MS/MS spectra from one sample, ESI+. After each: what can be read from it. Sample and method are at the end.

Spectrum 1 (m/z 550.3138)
86.099 ... 60; 104.106 ... 136 (C5H14NO+); 107.094 ... 47
124.998 ... 49; 184.075 ... 999; 185.078 ... 115
202.085 ... 49 (C5H17NO5P+); 243.213 ... 62; 314.945 ... 52
350.147 ... 50
Interpretation: Ion C26H49NO9P+, likely [M+H]+ of C26H48NO9P; structure open. Eluted at 329 s.

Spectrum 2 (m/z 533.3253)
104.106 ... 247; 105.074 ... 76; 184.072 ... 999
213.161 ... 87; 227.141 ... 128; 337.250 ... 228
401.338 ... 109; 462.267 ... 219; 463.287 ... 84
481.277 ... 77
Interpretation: Low-mass fragments fit 104.106 C5H14NO+. No confident formula. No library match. Eluted at 341 s.

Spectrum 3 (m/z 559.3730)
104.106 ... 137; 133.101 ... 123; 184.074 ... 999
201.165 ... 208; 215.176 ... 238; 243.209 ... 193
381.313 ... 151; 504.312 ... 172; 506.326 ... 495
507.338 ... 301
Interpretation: Low-mass fragments fit 133.101 C10H13+. No confident formula. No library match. Eluted at 344 s.

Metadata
Organism or sample type: Mus musculus
Instrument: maXis
Method: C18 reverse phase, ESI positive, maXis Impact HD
Extract: methanol-water (7:3)
Treatment: gavage of Taurocholic acid
Background: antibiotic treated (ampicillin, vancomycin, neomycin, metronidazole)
Material: blood
Health: healthy
Study: Antibiotic Mice All Tissue
Tags: Antibiotics, Bile Acids, Mice tissue
